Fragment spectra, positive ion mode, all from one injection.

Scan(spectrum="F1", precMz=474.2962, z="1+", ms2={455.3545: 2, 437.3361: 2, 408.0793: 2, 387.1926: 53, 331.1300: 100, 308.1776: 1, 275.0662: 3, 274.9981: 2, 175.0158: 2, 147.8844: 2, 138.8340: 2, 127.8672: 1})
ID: Tentative formulas, best first: C24H45NO6P+ 0.46. Retention 4.6 min.

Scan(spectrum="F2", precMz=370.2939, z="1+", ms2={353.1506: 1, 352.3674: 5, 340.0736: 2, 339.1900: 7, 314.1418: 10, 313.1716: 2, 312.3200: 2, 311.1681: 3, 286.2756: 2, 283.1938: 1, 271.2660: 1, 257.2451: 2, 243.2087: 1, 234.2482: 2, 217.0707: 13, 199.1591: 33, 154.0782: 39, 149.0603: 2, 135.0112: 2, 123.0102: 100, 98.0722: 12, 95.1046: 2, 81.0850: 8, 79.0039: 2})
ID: Ion formula probably C21H40NO4+. This scan alone may not settle the call. Some main peaks are unassigned, so the spectrum may be mixed. Retention 4.6 min.

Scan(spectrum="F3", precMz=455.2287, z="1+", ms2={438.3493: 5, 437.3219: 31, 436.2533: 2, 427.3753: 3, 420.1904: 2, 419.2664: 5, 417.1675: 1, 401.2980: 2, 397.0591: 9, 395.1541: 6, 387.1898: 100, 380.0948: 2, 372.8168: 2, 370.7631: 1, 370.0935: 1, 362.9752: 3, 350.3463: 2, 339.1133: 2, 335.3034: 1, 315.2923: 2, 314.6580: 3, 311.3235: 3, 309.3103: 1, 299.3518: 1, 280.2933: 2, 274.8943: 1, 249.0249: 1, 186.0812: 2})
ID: Ion formula probably C25H27N8O+. This scan alone may not settle the call. Retention 4.6 min.

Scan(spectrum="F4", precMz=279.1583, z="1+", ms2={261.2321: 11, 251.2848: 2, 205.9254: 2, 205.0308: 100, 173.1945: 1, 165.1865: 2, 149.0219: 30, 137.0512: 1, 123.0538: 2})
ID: The ion is C16H23O4+. This scan alone may not settle the call. Some main peaks are unassigned, so the spectrum may be mixed. Retention 4.5 min.

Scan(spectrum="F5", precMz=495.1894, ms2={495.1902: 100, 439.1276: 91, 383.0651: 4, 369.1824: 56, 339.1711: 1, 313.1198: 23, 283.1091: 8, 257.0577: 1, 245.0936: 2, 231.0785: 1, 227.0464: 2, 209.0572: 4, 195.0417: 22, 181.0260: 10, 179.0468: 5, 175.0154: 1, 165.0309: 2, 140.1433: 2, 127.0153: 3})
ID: Tentative formulas, best first: C21H37O9P2+ 0.63. Top candidate: [M+H]+ of C21H36O9P2. Assuming C21H37O9P2+: fragments: 439.1276 C17H29O9P2+, 383.0651 C13H21O9P2+, 369.1824 C19H30O5P+, 313.1198 C15H22O5P+, 283.1091 C14H20O4P+, 209.0572 C7H14O5P+, 195.0417 C6H12O5P+, 181.0260 C5H10O5P+, 179.0468 C6H12O4P+. Neutral losses: C4H8 to 439.1276. Retention 4.5 min.

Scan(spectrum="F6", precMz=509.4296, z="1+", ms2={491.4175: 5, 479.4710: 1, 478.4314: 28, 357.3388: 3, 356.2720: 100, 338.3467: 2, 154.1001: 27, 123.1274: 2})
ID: Tentative formulas, best first: C30H57N2O4+ 0.29. Retention 4.1 min.

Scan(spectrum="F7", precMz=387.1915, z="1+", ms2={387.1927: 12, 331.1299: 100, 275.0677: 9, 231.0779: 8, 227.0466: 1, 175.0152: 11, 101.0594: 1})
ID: Tentative formulas, best first: C19H32O6P+ 0.56; C24H28NaO3+ 0.09. Top candidate: [M+H]+ of C19H31O6P. Assuming C19H32O6P+: assigned ions: 331.1299 C15H24O6P+, 275.0677 C11H16O6P+, 231.0779 C10H16O4P+, 175.0152 C6H8O4P+. Neutral losses: C4H8 to 331.1299. Retention 4.5 min.

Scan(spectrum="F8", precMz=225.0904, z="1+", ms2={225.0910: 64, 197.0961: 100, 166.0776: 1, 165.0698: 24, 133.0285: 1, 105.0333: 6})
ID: [M+H-H2O]+ of C15H14O3; best candidate, uncertain: methyl 2-hydroxy-2,2-diphenylacetate, COC(=O)C(O)(c1ccccc1)c1ccccc1. Retention 4.3 min.
Fragment ions: m/z 105.0333 C7H5O+; m/z 165.0698 C13H9+ loss of C2H4O2; m/z 197.0961 C14H13O+ loss of CO; m/z 225.0910 C15H13O2+ precursor
Candidates for C15H14O3 [M+H-H2O]+, with the chance of each: methyl 2-hydroxy-2,2-diphenylacetate, COC(=O)C(O)(c1ccccc1)c1ccccc1: 0.69; something else: 0.31

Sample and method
Instrument: LTQ Velos ETD
Study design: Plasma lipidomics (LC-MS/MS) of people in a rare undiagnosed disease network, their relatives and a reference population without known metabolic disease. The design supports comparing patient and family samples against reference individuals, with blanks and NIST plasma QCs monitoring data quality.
Method: LC-MS/MS lipidomics positive mode
Run type: pooled QC
Project: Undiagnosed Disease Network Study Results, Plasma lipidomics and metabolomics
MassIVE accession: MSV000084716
